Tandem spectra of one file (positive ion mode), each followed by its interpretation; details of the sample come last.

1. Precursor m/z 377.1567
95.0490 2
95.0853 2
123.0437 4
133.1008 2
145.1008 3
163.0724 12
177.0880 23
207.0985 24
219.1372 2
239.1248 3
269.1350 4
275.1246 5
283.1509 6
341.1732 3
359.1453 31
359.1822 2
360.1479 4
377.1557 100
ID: Ion C18H26NaO7+, likely [M+Na]+ of C18H26O7; structure open. Estimated probability 0.80. It comes off at 3.9 min.
Peak assignments: 95.0490 C6H7O+ | 95.0853 C7H11+ | 123.0437 C7H7O2+ | 133.1008 C10H13+ | 145.1008 C11H13+ | 163.0724 C8H12NaO2+ | 177.0880 C9H14NaO2+ | 207.0985 C10H16NaO3+ (loss of C8H10O4) | 219.1372 C14H19O2+ (loss of C4H7NaO5) | 239.1248 C11H20NaO4+ (loss of C7H6O3) | 269.1350 C12H22NaO5+ (loss of C6H4O2) | 275.1246 C14H20NaO4+ (loss of C4H6O3) | 359.1453 C18H24NaO6+ (loss of H2O) | 377.1557 C18H26NaO7+ precursor

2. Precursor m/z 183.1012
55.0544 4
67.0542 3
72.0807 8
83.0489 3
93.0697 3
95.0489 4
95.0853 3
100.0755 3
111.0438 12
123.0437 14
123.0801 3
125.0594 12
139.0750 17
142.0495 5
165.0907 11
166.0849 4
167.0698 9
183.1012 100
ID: Ion C10H15O3+, likely [M+H]+ of C10H14O3; structure open. Estimated probability 0.84. It comes off at 3.9 min.
Peak assignments: 55.0544 C4H7+ (loss of C6H8O3) | 67.0542 C5H7+ (loss of C5H8O3) | 83.0489 C5H7O+ (loss of C5H8O2) | 93.0697 C7H9+ (loss of C3H6O3) | 95.0489 C6H7O+ (loss of C4H8O2) | 95.0853 C7H11+ (loss of C3H4O3) | 111.0438 C6H7O2+ (loss of C4H8O) | 123.0437 C7H7O2+ (loss of C3H8O) | 123.0801 C8H11O+ (loss of C2H4O2) | 125.0594 C7H9O2+ (loss of C3H6O) | 139.0750 C8H11O2+ (loss of C2H4O) | 165.0907 C10H13O2+ (loss of H2O) | 167.0698 C9H11O3+ (loss of CH4) | 183.1012 C10H15O3+ precursor

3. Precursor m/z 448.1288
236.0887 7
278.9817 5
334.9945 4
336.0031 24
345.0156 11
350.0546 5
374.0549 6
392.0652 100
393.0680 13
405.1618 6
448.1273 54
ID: Likely metal adduct ion. Estimated probability 0.50. It comes off at 4.0 min.

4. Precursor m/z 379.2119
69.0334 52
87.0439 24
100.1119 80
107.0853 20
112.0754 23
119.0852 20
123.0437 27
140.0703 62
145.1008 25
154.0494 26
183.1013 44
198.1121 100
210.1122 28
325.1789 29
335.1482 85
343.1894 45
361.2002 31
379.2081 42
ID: By mass alone: 154.0494 C7H8NO3+, 145.1008 C11H13+, 140.0703 C7H10NO2+, 123.0437 C7H7O2+, 119.0852 C9H11+, 112.0754 C6H10NO+, 107.0853 C8H11+, 100.1119 C6H14N+, 87.0439 C4H7O2+, 69.0334 C4H5O+. It comes off at 4.0 min.

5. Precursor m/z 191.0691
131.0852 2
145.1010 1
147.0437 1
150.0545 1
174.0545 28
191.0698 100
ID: Best ion formula, uncertain: C11H11O3+. A better scan would help confirm this. It comes off at 4.0 min.

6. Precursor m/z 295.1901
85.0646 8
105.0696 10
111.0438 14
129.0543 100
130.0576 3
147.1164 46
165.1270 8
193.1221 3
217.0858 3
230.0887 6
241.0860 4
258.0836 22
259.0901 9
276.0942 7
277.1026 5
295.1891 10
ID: Ion C17H27O4+, likely [M+H]+ of C17H26O4; structure open. Estimated probability 0.75. It comes off at 4.0 min.
Peak assignments: 85.0646 C5H9O+ | 105.0696 C8H9+ (loss of C9H18O4) | 111.0438 C6H7O2+ (loss of C11H20O2) | 129.0543 C6H9O3+ (loss of C11H18O) | 147.1164 C11H15+ (loss of C6H12O4) | 165.1270 C11H17O+ (loss of C6H10O3) | 295.1891 C17H27O4+ precursor

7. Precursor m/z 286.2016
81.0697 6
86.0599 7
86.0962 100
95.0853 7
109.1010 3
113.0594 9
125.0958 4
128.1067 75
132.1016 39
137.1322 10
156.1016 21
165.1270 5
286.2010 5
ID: Best ion formula, uncertain: C15H28NO4+. Estimated probability 0.79. It comes off at 4.1 min.
Peak assignments: 81.0697 C6H9+ | 86.0599 C4H8NO+ | 86.0962 C5H12N+ | 95.0853 C7H11+ (loss of C8H17NO4) | 113.0594 C6H9O2+ (loss of C9H19NO2) | 125.0958 C8H13O+ (loss of C7H15NO3) | 128.1067 C7H14NO+ (loss of C8H14O3) | 132.1016 C6H14NO2+ (loss of C9H14O2) | 137.1322 C10H17+ (loss of C5H11NO4) | 156.1016 C8H14NO2+ (loss of C7H14O2) | 165.1270 C11H17O+ (loss of C4H11NO3) | 286.2010 C15H28NO4+ precursor

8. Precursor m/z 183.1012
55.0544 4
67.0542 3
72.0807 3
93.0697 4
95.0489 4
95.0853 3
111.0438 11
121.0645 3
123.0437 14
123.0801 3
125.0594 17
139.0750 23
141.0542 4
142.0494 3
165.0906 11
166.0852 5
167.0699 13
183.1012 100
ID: Ion C10H15O3+, likely [M+H]+ of C10H14O3; structure open. Estimated probability 0.84. It comes off at 4.2 min.
Peak assignments: 55.0544 C4H7+ (loss of C6H8O3) | 67.0542 C5H7+ (loss of C5H8O3) | 93.0697 C7H9+ (loss of C3H6O3) | 95.0489 C6H7O+ (loss of C4H8O2) | 95.0853 C7H11+ (loss of C3H4O3) | 111.0438 C6H7O2+ (loss of C4H8O) | 121.0645 C8H9O+ (loss of C2H6O2) | 123.0437 C7H7O2+ (loss of C3H8O) | 123.0801 C8H11O+ (loss of C2H4O2) | 125.0594 C7H9O2+ (loss of C3H6O) | 139.0750 C8H11O2+ (loss of C2H4O) | 141.0542 C7H9O3+ (loss of C3H6) | 165.0906 C10H13O2+ (loss of H2O) | 167.0699 C9H11O3+ (loss of CH4) | 183.1012 C10H15O3+ precursor

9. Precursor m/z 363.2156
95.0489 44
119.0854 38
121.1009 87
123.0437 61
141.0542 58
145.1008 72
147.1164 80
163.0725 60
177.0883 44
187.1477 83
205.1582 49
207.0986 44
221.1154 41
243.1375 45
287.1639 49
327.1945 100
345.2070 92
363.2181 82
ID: Losses from the precursor: 2 H2O to 327.1945. By mass alone: 147.1164 C11H15+, 145.1008 C11H13+, 141.0542 C7H9O3+, 123.0437 C7H7O2+, 121.1009 C9H13+, 119.0854 C9H11+, 95.0489 C6H7O+. It comes off at 4.2 min.

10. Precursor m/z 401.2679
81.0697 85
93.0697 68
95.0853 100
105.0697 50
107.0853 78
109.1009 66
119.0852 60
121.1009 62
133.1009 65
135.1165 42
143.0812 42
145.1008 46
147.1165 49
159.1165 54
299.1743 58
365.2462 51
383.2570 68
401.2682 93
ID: Losses from the precursor: H2O to 383.2570, 2 H2O to 365.2462. By mass alone: 159.1165 C12H15+, 147.1165 C11H15+, 145.1008 C11H13+, 143.0812 C6H11N2O2+, 135.1165 C10H15+, 133.1009 C10H13+, 121.1009 C9H13+, 119.0852 C9H11+, 109.1009 C8H13+, 107.0853 C8H11+, 105.0697 C8H9+, 95.0853 C7H11+, 93.0697 C7H9+, 81.0697 C6H9+. It comes off at 4.2 min.

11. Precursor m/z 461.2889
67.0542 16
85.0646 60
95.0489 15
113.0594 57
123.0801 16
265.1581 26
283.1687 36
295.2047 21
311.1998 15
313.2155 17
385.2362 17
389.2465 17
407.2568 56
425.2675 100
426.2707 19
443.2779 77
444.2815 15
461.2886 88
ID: Ion C27H41O6+, likely [M+H]+ of C27H40O6; structure open. Estimated probability 0.76. It comes off at 4.2 min.
Peak assignments: 67.0542 C5H7+ | 85.0646 C5H9O+ | 95.0489 C6H7O+ | 113.0594 C6H9O2+ | 123.0801 C8H11O+ | 283.1687 C19H23O2+ (loss of C8H18O4) | 295.2047 C21H27O+ (loss of C6H14O5) | 311.1998 C21H27O2+ (loss of C6H14O4) | 313.2155 C21H29O2+ (loss of C6H12O4) | 385.2362 C24H33O4+ (loss of C3H8O2) | 389.2465 C27H33O2+ (loss of H8O4) | 407.2568 C27H35O3+ (loss of 3 H2O) | 425.2675 C27H37O4+ (loss of 2 H2O) | 443.2779 C27H39O5+ (loss of H2O) | 461.2886 C27H41O6+ precursor

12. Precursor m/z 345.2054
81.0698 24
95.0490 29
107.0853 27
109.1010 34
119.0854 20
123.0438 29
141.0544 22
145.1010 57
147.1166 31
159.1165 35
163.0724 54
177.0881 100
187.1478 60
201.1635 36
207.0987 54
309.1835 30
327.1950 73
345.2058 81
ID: The ion is C21H29O4+. Estimated probability 1.00. It comes off at 4.3 min.
Peak assignments: 81.0698 C6H9+ | 95.0490 C6H7O+ | 107.0853 C8H11+ | 109.1010 C8H13+ | 119.0854 C9H11+ | 123.0438 C7H7O2+ | 141.0544 C7H9O3+ | 145.1010 C11H13+ | 147.1166 C11H15+ (loss of C10H14O4) | 159.1165 C12H15+ (loss of C9H14O4) | 187.1478 C14H19+ (loss of C7H10O4) | 201.1635 C15H21+ (loss of C6H8O4) | 309.1835 C21H25O2+ (loss of 2 H2O) | 327.1950 C21H27O3+ (loss of H2O) | 345.2058 C21H29O4+ precursor

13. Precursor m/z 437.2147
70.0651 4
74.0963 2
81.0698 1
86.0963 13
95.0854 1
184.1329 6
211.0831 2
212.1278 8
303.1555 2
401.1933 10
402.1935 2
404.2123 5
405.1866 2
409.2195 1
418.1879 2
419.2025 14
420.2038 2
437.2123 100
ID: Losses from the precursor: CO to 409.2195, 2 H2O to 401.1933. By mass alone: 95.0854 C7H11+, 86.0963 C5H12N+, 81.0698 C6H9+, 74.0963 C4H12N+, 70.0651 C4H8N+. It comes off at 4.3 min.

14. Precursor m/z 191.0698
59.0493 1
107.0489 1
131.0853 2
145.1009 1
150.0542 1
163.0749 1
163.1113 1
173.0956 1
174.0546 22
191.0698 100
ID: The ion is C11H11O3+. A better scan would help confirm this. It comes off at 4.4 min.

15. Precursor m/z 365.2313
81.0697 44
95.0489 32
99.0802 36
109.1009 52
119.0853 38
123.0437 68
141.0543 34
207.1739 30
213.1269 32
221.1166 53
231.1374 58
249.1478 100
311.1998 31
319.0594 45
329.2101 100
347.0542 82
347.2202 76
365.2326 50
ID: Ion C21H33O5+, likely [M+H]+ of C21H32O5; structure open. Class: Prenol lipids. Estimated probability 0.87. It comes off at 4.4 min.
Peak assignments: 81.0697 C6H9+ | 95.0489 C6H7O+ | 99.0802 C6H11O+ | 109.1009 C8H13+ | 119.0853 C9H11+ | 123.0437 C7H7O2+ | 141.0543 C7H9O3+ | 207.1739 C14H23O+ (loss of C7H10O4) | 221.1166 C13H17O3+ (loss of C8H16O2) | 231.1374 C15H19O2+ (loss of C6H14O3) | 249.1478 C15H21O3+ (loss of C6H12O2) | 311.1998 C21H27O2+ (loss of 3 H2O) | 329.2101 C21H29O3+ (loss of 2 H2O) | 347.2202 C21H31O4+ (loss of H2O) | 365.2326 C21H33O5+ precursor

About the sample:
MS platform: Q Exactive
Method: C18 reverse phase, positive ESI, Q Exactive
Run type: pooled QC
Data set: Chemical and Genetic Fungal Diversity
Accession: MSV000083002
